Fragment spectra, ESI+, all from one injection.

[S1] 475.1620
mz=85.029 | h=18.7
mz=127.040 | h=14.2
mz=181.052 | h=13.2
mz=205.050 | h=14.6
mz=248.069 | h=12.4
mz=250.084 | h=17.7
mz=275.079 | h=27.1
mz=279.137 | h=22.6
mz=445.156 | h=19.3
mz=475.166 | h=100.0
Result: Low-mass fragments fit 85.029 C4H5O2+. Elutes at 141 s.

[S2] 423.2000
mz=125.061 | h=8.8 | label=C7H9O2+
mz=137.060 | h=12.1 | label=C8H9O2+
mz=151.039 | h=9.3 | label=C8H7O3+
mz=155.070 | h=19.1 | label=C8H11O3+
mz=167.070 | h=40.8 | label=C9H11O3+
mz=181.049 | h=20.6 | label=C9H9O4+
mz=193.089 | h=10.5
mz=227.091 | h=10.0 | label=C11H15O5+
mz=405.189 | h=11.2 | label=C22H29O7+
mz=423.199 | h=100.0 | label=C22H31O8+ (precursor)
Result: Tentative composition C22H31O8+. Elutes at 151 s.
Structure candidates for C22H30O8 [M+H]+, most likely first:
  5,5'-Dimethoxysecoisolariciresinol, COc1cc(CC(CO)C(CO)Cc2cc(OC)c(O)c(OC)c2)cc(OC)c1O (0.19)
  other (0.81)

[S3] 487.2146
mz=85.028 | h=8.6 | label=C4H5O2+
mz=99.045 | h=3.8 | label=C5H7O2+
mz=103.039 | h=10.0 | label=C4H7O3+
mz=127.039 | h=11.6 | label=C6H7O3+
mz=145.052 | h=5.6
mz=151.041 | h=3.7
mz=163.061 | h=3.1 | label=C6H11O5+
mz=181.050 | h=7.0 | label=C9H9O4+
mz=335.100 | h=6.1 | label=C13H19O10+
mz=487.215 | h=100.0 | label=C21H36NaO11+ (precursor)
Result: C21H36NaO11+; most likely C21H36O11 as [M+Na]+. No structure assigned. This scan alone may not settle the call. Elutes at 149 s.

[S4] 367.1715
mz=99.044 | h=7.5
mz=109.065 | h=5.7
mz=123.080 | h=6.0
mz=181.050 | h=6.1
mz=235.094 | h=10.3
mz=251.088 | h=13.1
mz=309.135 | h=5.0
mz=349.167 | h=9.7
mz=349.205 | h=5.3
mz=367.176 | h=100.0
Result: No confident match or formula. Elutes at 148 s.

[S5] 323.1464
mz=95.049 | h=3.8 | label=C6H7O+
mz=97.065 | h=3.2 | label=C6H9O+
mz=99.044 | h=6.8 | label=C5H7O2+
mz=109.065 | h=4.2 | label=C7H9O+
mz=123.081 | h=4.5
mz=153.091 | h=3.8 | label=C9H13O2+
mz=181.050 | h=9.3 | label=C9H9O4+
mz=305.135 | h=14.8 | label=C15H22NaO5+
mz=307.153 | h=3.9
mz=323.146 | h=100.0 | label=C15H24NaO6+ (precursor)
Result: C15H24NaO6+; most likely C15H24O6 as [M+Na]+. No structure assigned. Elutes at 142 s.

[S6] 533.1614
mz=89.060 | h=5.6 | label=C4H9O2+
mz=127.041 | h=10.1
mz=175.039 | h=6.0 | label=C10H7O3+
mz=181.052 | h=7.8
mz=191.146 | h=8.1
mz=209.154 | h=15.8 | label=C13H21O2+
mz=227.167 | h=5.5
mz=232.074 | h=6.2
mz=267.156 | h=13.2 | label=C13H24NaO4+
mz=533.162 | h=100.0 | label=C24H30NaO12+ (precursor)
Result: Tentative composition C24H30NaO12+. Another ion of the same compound would help confirm this. Elutes at 152 s.

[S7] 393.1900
mz=99.044 | h=4.2 | label=C5H7O2+
mz=109.065 | h=3.6 | label=C7H9O+
mz=137.060 | h=8.9 | label=C8H9O2+
mz=149.025 | h=3.3
mz=150.027 | h=4.1
mz=163.075 | h=3.4 | label=C10H11O2+
mz=167.070 | h=3.8 | label=C9H11O3+
mz=256.109 | h=3.6
mz=309.110 | h=3.4 | label=C19H17O4+
mz=393.189 | h=100.0 | label=C21H29O7+ (precursor)
Result: Tentative composition C21H29O7+. Elutes at 152 s.

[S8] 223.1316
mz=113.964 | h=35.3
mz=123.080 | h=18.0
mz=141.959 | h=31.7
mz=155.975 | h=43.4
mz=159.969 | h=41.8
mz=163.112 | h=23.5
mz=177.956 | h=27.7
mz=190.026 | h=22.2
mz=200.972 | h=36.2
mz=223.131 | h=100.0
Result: Reads as inorganic or metal-containing ion. This scan alone may not settle the call. Elutes at 150 s.

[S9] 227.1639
mz=71.049 | h=29.1 | label=C4H7O+
mz=73.029 | h=43.2 | label=C3H5O2+
mz=109.101 | h=30.8 | label=C8H13+
mz=123.080 | h=76.4
mz=140.047 | h=45.2
mz=151.112 | h=45.2 | label=C10H15O+
mz=155.070 | h=87.6 | label=C8H11O3+
mz=181.049 | h=100.0
mz=209.081 | h=28.8
mz=209.154 | h=40.1 | label=C13H21O2+
Result: C13H23O3+; most likely C13H22O3 as [M+H]+. No structure assigned. Elutes at 139 s.

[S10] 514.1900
mz=137.060 | h=13.7 | label=C8H9O2+
mz=155.070 | h=4.6 | label=C8H11O3+
mz=181.049 | h=100.0 | label=C9H9O4+
mz=182.053 | h=11.9
mz=199.060 | h=8.0 | label=C9H11O5+
mz=325.091 | h=6.2 | label=C15H17O8+
mz=343.102 | h=5.2 | label=C15H19O9+
Result: [M+NH4]+ of C23H28O12; a weak lead is COc1cc(CO)ccc1OC1OC(COC(=O)c2cc(OC)c(O)c(OC)c2)C(O)C(O)C1O or something close to it. Likely class: Tannins. Elutes at 146 s.
Structure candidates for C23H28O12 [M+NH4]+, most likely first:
  COc1cc(CO)ccc1OC1OC(COC(=O)c2cc(OC)c(O)c(OC)c2)C(O)C(O)C1O (0.58)
  other (0.42)

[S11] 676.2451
mz=125.060 | h=3.1
mz=151.039 | h=100.0 | label=C8H7O3+
mz=152.042 | h=9.9
mz=153.054 | h=4.9 | label=C8H9O3+
mz=169.049 | h=15.1 | label=C8H9O4+
mz=181.049 | h=6.8 | label=C9H9O4+
mz=185.081 | h=20.0 | label=C9H13O4+
mz=295.080 | h=8.1 | label=C14H15O7+
mz=313.091 | h=9.5 | label=C14H17O8+
Result: C29H42NO17+; most likely C29H38O17 as [M+NH4]+. No structure assigned. Likely class: Tannins. Elutes at 138 s.

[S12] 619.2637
mz=121.028 | h=26.5 | label=C7H5O2+
mz=137.060 | h=21.9 | label=C8H9O2+
mz=167.070 | h=20.8 | label=C9H11O3+
mz=193.086 | h=55.6 | label=C11H13O3+
mz=209.081 | h=62.3 | label=C11H13O4+
mz=210.083 | h=18.3
mz=211.096 | h=100.0 | label=C11H15O4+
mz=212.103 | h=31.1
mz=311.146 | h=26.0 | label=C16H23O6+
mz=457.145 | h=31.1
Result: Tentative composition C28H43O15+. Elutes at 142 s.

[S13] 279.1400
mz=59.050 | h=87.7 | label=C3H7O+
mz=99.044 | h=33.4 | label=C5H7O2+
mz=124.087 | h=40.7
mz=143.107 | h=28.3
mz=156.012 | h=35.2
mz=204.044 | h=85.7
mz=211.075 | h=31.3 | label=C14H11O2+
mz=225.091 | h=30.9 | label=C15H13O2+
mz=237.091 | h=36.5 | label=C16H13O2+
mz=279.140 | h=100.0 | label=C19H19O2+ (precursor)
Result: Tentative composition C19H19O2+. Elutes at 143 s.

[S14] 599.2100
mz=151.041 | h=3.5
mz=167.071 | h=4.3 | label=C9H11O3+
mz=179.073 | h=3.0
mz=181.050 | h=11.1 | label=C9H9O4+
mz=205.047 | h=100.0 | label=C9H10NaO4+
mz=206.050 | h=11.4
mz=219.066 | h=4.2 | label=C12H11O4+
mz=249.112 | h=36.8
mz=250.119 | h=3.5
mz=599.208 | h=27.1 | label=C29H36NaO12+ (precursor)
Result: C29H36NaO12+; most likely C29H36O12 as [M+Na]+. No structure assigned. Elutes at 143 s.

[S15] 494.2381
mz=85.028 | h=22.7 | label=C4H5O2+
mz=127.041 | h=8.8
mz=145.051 | h=8.2
mz=181.049 | h=49.3 | label=C9H9O4+
mz=211.075 | h=20.2 | label=C14H11O2+
mz=225.091 | h=12.8 | label=C15H13O2+
mz=237.092 | h=10.9 | label=C16H13O2+
mz=279.137 | h=100.0
mz=280.141 | h=23.8
mz=297.148 | h=23.3 | label=C19H21O3+
Result: C25H36NO9+; most likely C25H32O9 as [M+NH4]+. No structure assigned. Elutes at 136 s.

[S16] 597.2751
mz=85.028 | h=14.5 | label=C4H5O2+
mz=121.065 | h=22.6 | label=C8H9O+
mz=167.072 | h=9.8
mz=181.050 | h=12.2 | label=C9H9O4+
mz=193.122 | h=10.8 | label=C12H17O2+
mz=205.047 | h=100.0
mz=211.133 | h=11.4 | label=C12H19O3+
mz=217.122 | h=44.3 | label=C14H17O2+
mz=235.132 | h=47.7 | label=C14H19O3+
mz=253.143 | h=44.4 | label=C14H21O4+
Result: Tentative composition C26H45O15+. Elutes at 141 s.

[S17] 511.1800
mz=107.049 | h=3.8
mz=123.044 | h=4.3 | label=C7H7O2+
mz=163.075 | h=4.5 | label=C10H11O2+
mz=181.049 | h=100.0 | label=C9H9O4+
mz=182.053 | h=10.8
mz=189.091 | h=4.5 | label=C12H13O2+
mz=199.060 | h=3.8
mz=219.101 | h=40.2 | label=C13H15O3+
mz=220.105 | h=9.7
mz=267.156 | h=14.7
Result: Tentative composition C24H31O12+. Elutes at 152 s.

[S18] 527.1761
mz=140.047 | h=3.1
mz=151.039 | h=3.9
mz=153.055 | h=5.4 | label=C8H9O3+
mz=155.070 | h=4.7 | label=C8H11O3+
mz=181.050 | h=100.0 | label=C9H9O4+
mz=182.053 | h=10.7
mz=185.081 | h=14.5 | label=C9H13O4+
mz=199.060 | h=5.7 | label=C9H11O5+
mz=325.091 | h=4.7 | label=C15H17O8+
Result: [M+H]+ of C24H30O13; a weak lead is COc1cc(C(=O)OCC2OC(Oc3cc(OC)c(OC)c(OC)c3)C(O)C(O)C2O)cc(OC)c1O or something close to it. Likely class: Tannins. Elutes at 140 s.
Structure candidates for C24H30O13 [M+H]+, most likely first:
  COc1cc(C(=O)OCC2OC(Oc3cc(OC)c(OC)c(OC)c3)C(O)C(O)C2O)cc(OC)c1O (0.12)
  COc1cc(OC)c(OC2OC(COC(=O)c3cc(OC)c(O)c(OC)c3)C(O)C(O)C2O)c(OC)c1 (in silico) (0.04)
  other (0.84)

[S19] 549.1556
mz=124.041 | h=17.3
mz=137.061 | h=12.1
mz=167.071 | h=6.2 | label=C9H11O3+
mz=181.050 | h=37.8 | label=C9H9O4+
mz=205.050 | h=12.2 | label=C11H9O4+
mz=206.055 | h=21.4
mz=207.064 | h=16.5
mz=307.119 | h=8.3 | label=C16H19O6+
mz=365.091 | h=12.7
mz=549.156 | h=100.0 | label=C24H30NaO13+ (precursor)
Result: C24H30NaO13+; most likely C24H30O13 as [M+Na]+. No structure assigned. Another ion of the same compound would help confirm this. Elutes at 137 s.

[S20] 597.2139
mz=107.049 | h=10.3 | label=C7H7O+
mz=167.070 | h=100.0 | label=C9H11O3+
mz=168.073 | h=10.1
mz=181.049 | h=65.3 | label=C9H9O4+
mz=205.048 | h=10.2
mz=233.081 | h=38.8 | label=C13H13O4+
mz=235.096 | h=14.7 | label=C13H15O4+
mz=285.130 | h=19.1
mz=417.154 | h=33.1 | label=C22H25O8+
mz=418.158 | h=9.4
Result: [M+H]+ of C28H36O14; a weak lead is COc1cc(C(=O)C2COC(c3cc(OC)c(OC4OC(CO)C(O)C(O)C4O)c(OC)c3)C2CO)cc(OC)c1O or something close to it. Likely class: Lignan glycosides. Elutes at 152 s.

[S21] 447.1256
mz=99.044 | h=7.8 | label=C5H7O2+
mz=127.039 | h=6.8 | label=C6H7O3+
mz=181.049 | h=100.0 | label=C9H9O4+
mz=182.053 | h=11.7
mz=203.070 | h=12.5 | label=C12H11O3+
mz=207.065 | h=10.5 | label=C11H11O4+
mz=231.065 | h=35.3 | label=C13H11O4+
mz=232.068 | h=6.6
mz=249.080 | h=5.8
mz=447.126 | h=37.0 | label=C20H24NaO10+ (precursor)
Result: Tentative composition C20H24NaO10+. Another ion of the same compound would help confirm this. Elutes at 143 s.

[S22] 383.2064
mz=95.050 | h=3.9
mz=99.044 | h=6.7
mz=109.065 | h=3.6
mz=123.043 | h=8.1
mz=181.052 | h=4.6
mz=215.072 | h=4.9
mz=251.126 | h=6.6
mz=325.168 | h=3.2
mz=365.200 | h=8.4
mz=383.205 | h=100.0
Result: Low-mass fragments fit 95.050 C6H7O+. Formula candidates: C21H27N4O3+ 0.18. Elutes at 147 s.

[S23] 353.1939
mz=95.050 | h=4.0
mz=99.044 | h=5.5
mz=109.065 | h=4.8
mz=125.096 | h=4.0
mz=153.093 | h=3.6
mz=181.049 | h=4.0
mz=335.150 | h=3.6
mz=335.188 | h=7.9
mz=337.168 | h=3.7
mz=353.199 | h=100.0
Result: Low-mass fragments fit 95.050 C6H7O+. Elutes at 151 s.

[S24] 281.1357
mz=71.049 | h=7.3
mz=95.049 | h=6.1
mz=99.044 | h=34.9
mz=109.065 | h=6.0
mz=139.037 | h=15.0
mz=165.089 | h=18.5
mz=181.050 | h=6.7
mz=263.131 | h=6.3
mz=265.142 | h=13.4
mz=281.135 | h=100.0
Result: No annotation. Elutes at 137 s.

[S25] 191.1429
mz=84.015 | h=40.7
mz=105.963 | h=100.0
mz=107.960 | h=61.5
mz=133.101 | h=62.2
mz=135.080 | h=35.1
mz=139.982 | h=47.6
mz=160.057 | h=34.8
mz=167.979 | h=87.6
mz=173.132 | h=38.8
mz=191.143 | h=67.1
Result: Tentative composition C13H19O+. Much of the strong signal is not assigned to this ion. Elutes at 150 s.

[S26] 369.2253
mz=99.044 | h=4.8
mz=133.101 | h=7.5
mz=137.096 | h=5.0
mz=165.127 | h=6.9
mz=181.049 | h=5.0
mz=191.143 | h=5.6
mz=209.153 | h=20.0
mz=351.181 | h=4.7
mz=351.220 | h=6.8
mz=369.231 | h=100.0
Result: Low-mass fragments fit 133.101 C10H13+. Formula candidates: C20H33O6+ 0.13. Elutes at 146 s.

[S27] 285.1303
mz=57.034 | h=45.0 | label=C3H5O+
mz=99.044 | h=28.8 | label=C5H7O2+
mz=123.080 | h=10.7
mz=125.060 | h=10.7 | label=C7H9O2+
mz=167.034 | h=11.1
mz=211.096 | h=25.9 | label=C11H15O4+
mz=233.117 | h=8.9
mz=251.127 | h=15.6
mz=269.137 | h=8.8
mz=285.130 | h=100.0 | label=C12H22NaO6+ (precursor)
Result: Tentative composition C12H22NaO6+. Another ion of the same compound would help confirm this. Elutes at 145 s.

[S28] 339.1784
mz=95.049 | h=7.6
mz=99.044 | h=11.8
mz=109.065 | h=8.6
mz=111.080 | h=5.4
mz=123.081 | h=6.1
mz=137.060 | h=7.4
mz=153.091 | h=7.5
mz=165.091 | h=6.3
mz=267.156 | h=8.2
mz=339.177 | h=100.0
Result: No annotation. Elutes at 149 s.

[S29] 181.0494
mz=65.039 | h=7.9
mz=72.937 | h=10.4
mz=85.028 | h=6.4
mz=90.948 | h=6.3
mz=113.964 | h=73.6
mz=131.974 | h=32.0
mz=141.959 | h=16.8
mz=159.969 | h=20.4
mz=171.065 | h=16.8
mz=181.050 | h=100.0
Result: Ion formula C9H9O4+; adduct and structure open. May be an in-source fragment. Much of the strong signal is not assigned to this ion. Elutes at 147 s.

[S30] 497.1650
mz=81.033 | h=3.7
mz=85.028 | h=3.7
mz=125.060 | h=5.3 | label=C7H9O2+
mz=151.039 | h=100.0 | label=C8H7O3+
mz=152.042 | h=10.6
mz=153.055 | h=5.9 | label=C8H9O3+
mz=169.049 | h=14.6 | label=C8H9O4+
mz=181.049 | h=4.8 | label=C9H9O4+
mz=185.081 | h=17.3 | label=C9H13O4+
mz=295.080 | h=8.3 | label=C14H15O7+
Result: [M+H]+ of C23H28O12; a weak lead is COc1cc(C(=O)OCC2OC(Oc3cc(OC)c(OC)c(OC)c3)C(O)C(O)C2O)ccc1O or something close to it. Elutes at 138 s.
Structure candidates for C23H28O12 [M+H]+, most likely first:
  COc1cc(C(=O)OCC2OC(Oc3cc(OC)c(OC)c(OC)c3)C(O)C(O)C2O)ccc1O (0.33)
  other (0.67)

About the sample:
Organism: Homo sapiens
Mass spectrometer: Q Exactive
Preparation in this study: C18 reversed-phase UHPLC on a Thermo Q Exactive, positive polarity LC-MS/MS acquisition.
Material: feces
Method: C18 RP-UHPLC, positive mode, Q Exactive
Project: ONR HumanStudy
Tags: Sleep
